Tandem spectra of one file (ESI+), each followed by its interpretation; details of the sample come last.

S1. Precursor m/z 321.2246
m=81.0691;h=352 C6H9+, m=93.0702;h=289 C7H9+, m=95.0853;h=450 C7H11+, m=105.0710;h=274 C8H9+, m=107.0844;h=312 C8H11+, m=109.1008;h=274 C8H13+, m=119.0849;h=205 C9H11+, m=121.1021;h=258, m=123.1176;h=171 C9H15+, m=131.0856;h=154 C10H11+, m=133.1003;h=999, m=134.1037;h=147, m=135.1160;h=330 C10H15+, m=145.1018;h=193 C11H13+, m=147.1167;h=321 C11H15+, m=149.1310;h=178 C11H17+, m=159.1159;h=266 C12H15+, m=161.1313;h=280 C12H17+, m=173.1324;h=219 C13H17+, m=175.1485;h=127 C13H19+, m=207.1338;h=182, m=303.2331;h=339
Call: Best ion formula, uncertain: C16H33O6+. The call may need more than this one scan. Retention time: 12.5 min.

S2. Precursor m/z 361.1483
m=79.0528;h=68 C6H7+, m=81.0695;h=238 C6H9+, m=93.0693;h=188 C7H9+, m=93.0964;h=73, m=105.0662;h=55, m=107.0484;h=92 C7H7O+, m=121.0646;h=208 C8H9O+, m=121.1007;h=153, m=125.0588;h=52 C7H9O2+, m=131.0480;h=62 C9H7O+, m=149.0580;h=550 C9H9O2+, m=149.0957;h=538 C10H13O+, m=150.0590;h=106, m=150.0977;h=55, m=159.0425;h=186 C10H7O2+, m=160.0377;h=74, m=167.1015;h=117, m=177.0537;h=999 C10H9O3+, m=178.0601;h=96, m=193.0490;h=160 C10H9O4+, m=195.0664;h=67 C10H11O4+, m=273.1484;h=82
Call: Best ion formula, uncertain: C16H25O9+. Another ion of the same compound would help confirm this. Retention time: 7.4 min.

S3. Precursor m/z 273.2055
m=67.0540;h=96 C5H7+, m=69.0687;h=114 C5H9+, m=81.0683;h=239 C6H9+, m=83.0476;h=999 C5H7O+, m=91.0532;h=100 C7H7+, m=93.1030;h=79, m=105.0680;h=233 C8H9+, m=109.1031;h=145, m=119.0821;h=195, m=121.1002;h=84, m=123.1165;h=87 C9H15+, m=131.0872;h=81 C10H11+, m=133.1014;h=248, m=147.1159;h=190 C11H15+, m=148.1269;h=134, m=159.1213;h=130, m=162.1438;h=98, m=173.1340;h=106 C13H17+, m=175.1477;h=99 C13H19+, m=185.1288;h=79, m=189.1600;h=120, m=231.1712;h=76
Call: Best ion formula, uncertain: C15H29O4+. Retention time: 11.2 min.
Chance of each structure for C15H28O4 [M+H]+: CC(C)C1CCC2(C)C(O)C(O)CC(C)(O)C2C1O, p=0.14; other, p=0.86

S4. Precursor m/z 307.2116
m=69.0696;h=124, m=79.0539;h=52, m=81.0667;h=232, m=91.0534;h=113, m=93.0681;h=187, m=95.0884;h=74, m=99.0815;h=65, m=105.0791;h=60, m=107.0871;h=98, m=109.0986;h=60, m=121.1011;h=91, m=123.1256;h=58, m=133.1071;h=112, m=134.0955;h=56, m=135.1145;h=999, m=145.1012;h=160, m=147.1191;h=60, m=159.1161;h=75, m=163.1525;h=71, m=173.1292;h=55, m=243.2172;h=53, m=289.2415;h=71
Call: Best ion formula, uncertain: C19H31OS+. Some main peaks are unassigned, so the spectrum may be mixed. Retention time: 12.7 min.

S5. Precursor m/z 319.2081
m=69.0683;h=317 C5H9+, m=81.0680;h=367 C6H9+, m=95.0840;h=438 C7H11+, m=105.0688;h=226 C8H9+, m=107.0853;h=233 C8H11+, m=109.0998;h=400 C8H13+, m=119.0850;h=450 C9H11+, m=123.1161;h=277 C9H15+, m=131.0847;h=999 C10H11+, m=132.0869;h=300, m=133.1038;h=395, m=145.1016;h=399 C11H13+, m=147.1136;h=320, m=159.1154;h=289 C12H15+, m=187.1458;h=367 C14H19+, m=197.1314;h=230, m=199.1431;h=230, m=243.2092;h=322, m=253.1955;h=224, m=271.2040;h=743, m=272.2114;h=429, m=317.2083;h=256
Call: Best ion formula, uncertain: C16H31O6+. The call may need more than this one scan. Retention time: 10.9 min.

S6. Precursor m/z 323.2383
m=69.0703;h=448 C5H9+, m=79.0533;h=228 C6H7+, m=81.0692;h=896 C6H9+, m=83.0855;h=534 C6H11+, m=91.0543;h=210 C7H7+, m=93.0700;h=352 C7H9+, m=95.0855;h=999 C7H11+, m=97.1009;h=309 C7H13+, m=105.0698;h=227 C8H9+, m=107.0838;h=473 C8H11+, m=109.1014;h=865 C8H13+, m=119.0850;h=350 C9H11+, m=121.0976;h=509, m=123.1152;h=384 C9H15+, m=133.1019;h=281, m=135.1134;h=259, m=137.1331;h=235 C10H17+, m=147.1138;h=224, m=161.1288;h=233, m=163.0386;h=536, m=175.1440;h=242, m=177.0509;h=237
Call: Best ion formula, uncertain: C16H35O6+. The call may need more than this one scan. Retention time: 8.2 min.

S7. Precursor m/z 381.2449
m=81.0680;h=289 C6H9+, m=83.0844;h=177 C6H11+, m=93.0686;h=185 C7H9+, m=95.0848;h=475 C7H11+, m=107.0850;h=345 C8H11+, m=109.0998;h=396 C8H13+, m=119.0846;h=210 C9H11+, m=121.0995;h=370, m=123.1160;h=598 C9H15+, m=133.0995;h=261, m=135.1154;h=298 C10H15+, m=145.1004;h=193 C11H13+, m=147.1152;h=222 C11H15+, m=149.1303;h=248, m=159.1160;h=150 C12H15+, m=161.1305;h=230 C12H17+, m=175.1486;h=165 C13H19+, m=187.1458;h=176 C14H19+, m=267.2086;h=154, m=285.2191;h=303, m=303.2306;h=999, m=304.2333;h=189
Call: Best ion formula, uncertain: C18H37O8+. The call may need more than this one scan. Retention time: 14.9 min.
Chance of each structure for C18H36O8 [M+H]+: CC(O)COC(C)COC(C)COC(C)COC(C)COC(C)C(=O)O (in silico), p=0.10; other, p=0.90

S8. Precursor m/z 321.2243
m=69.0674;h=198, m=81.0686;h=387 C6H9+, m=91.0532;h=320 C7H7+, m=93.0689;h=319 C7H9+, m=95.0852;h=470 C7H11+, m=105.0688;h=352 C8H9+, m=107.0847;h=323 C8H11+, m=109.1007;h=279 C8H13+, m=111.0787;h=420 C7H11O+, m=119.0840;h=372 C9H11+, m=121.1004;h=265, m=133.0994;h=999, m=135.1141;h=411, m=147.1138;h=320, m=149.1330;h=232 C11H17+, m=159.1143;h=199, m=161.1263;h=420, m=163.1452;h=273, m=173.1312;h=229 C13H17+, m=175.1443;h=213, m=245.1904;h=329, m=303.2311;h=440
Call: Best ion formula, uncertain: C16H33O6+. The call may need more than this one scan. Retention time: 11.6 min.

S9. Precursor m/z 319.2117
m=71.0488;h=203 C4H7O+, m=81.0689;h=166 C6H9+, m=93.0689;h=205 C7H9+, m=95.0857;h=196 C7H11+, m=105.0700;h=173 C8H9+, m=107.0854;h=167 C8H11+, m=109.0994;h=191 C8H13+, m=119.0846;h=168 C9H11+, m=127.1129;h=278 C8H15O+, m=131.0831;h=160, m=133.0997;h=237, m=143.0864;h=173 C11H11+, m=145.1006;h=236 C11H13+, m=147.1148;h=269 C11H15+, m=159.1142;h=511, m=171.1151;h=228 C13H15+, m=187.1474;h=378 C14H19+, m=273.2192;h=175, m=302.0392;h=897, m=303.0455;h=999, m=304.0516;h=189, m=317.0636;h=430
Call: Best ion formula, uncertain: C16H31O6+. The call may need more than this one scan. Retention time: 8.7 min.

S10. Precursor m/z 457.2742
m=95.0857;h=152 C7H11+, m=105.0676;h=47, m=107.0850;h=73 C8H11+, m=109.0992;h=61 C8H13+, m=123.1143;h=188, m=133.0999;h=203, m=135.1149;h=61 C10H15+, m=149.1319;h=72 C11H17+, m=161.1323;h=88 C12H17+, m=163.1434;h=50, m=175.1446;h=49, m=187.1467;h=49 C14H19+, m=201.1576;h=48, m=207.1329;h=55, m=233.1521;h=48 C15H21O2+, m=257.1889;h=136, m=267.2100;h=67, m=275.2375;h=56 C19H31O+, m=285.2159;h=142, m=303.2305;h=999 C20H31O2+, m=304.2327;h=136, m=321.2360;h=113
Call: Ion C24H41O8+, likely [M+H]+ of C24H40O8; structure open. This scan alone may not settle the call. Retention time: 17.6 min.

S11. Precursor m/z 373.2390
m=95.0843;h=550 C7H11+, m=105.0700;h=180 C8H9+, m=107.0854;h=416 C8H11+, m=109.0996;h=425 C8H13+, m=121.1010;h=405, m=123.1178;h=372 C9H15+, m=135.1161;h=286 C10H15+, m=145.1014;h=199 C11H13+, m=147.1134;h=375, m=149.0911;h=273, m=149.1277;h=226, m=159.1153;h=204 C12H15+, m=161.1292;h=182, m=163.1458;h=401, m=199.1458;h=212 C15H19+, m=203.1445;h=181 C14H19O+, m=223.1367;h=189, m=245.1522;h=299 C16H21O2+, m=273.2257;h=190, m=283.2123;h=234, m=301.2159;h=999 C20H29O2+, m=319.2275;h=501 C20H31O3+
Call: Best ion formula, uncertain: C23H33O4+. Retention time: 6.0 min.

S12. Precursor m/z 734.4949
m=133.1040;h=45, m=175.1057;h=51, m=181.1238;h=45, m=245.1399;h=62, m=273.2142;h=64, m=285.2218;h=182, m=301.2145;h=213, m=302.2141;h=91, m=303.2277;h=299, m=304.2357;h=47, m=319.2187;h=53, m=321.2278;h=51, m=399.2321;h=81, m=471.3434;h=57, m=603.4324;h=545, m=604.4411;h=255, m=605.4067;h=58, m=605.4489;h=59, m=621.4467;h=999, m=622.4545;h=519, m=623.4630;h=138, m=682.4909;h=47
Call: A weak lead: PA 35:3;O2, C38H69O10P, [M+NH4]+. Retention time: 18.9 min.

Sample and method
Organism: Eremophila enata
MS platform: micrOTOF-Q II
Material: leaf extract
Setting: eremean
Phylogenetic clade: h12
Project: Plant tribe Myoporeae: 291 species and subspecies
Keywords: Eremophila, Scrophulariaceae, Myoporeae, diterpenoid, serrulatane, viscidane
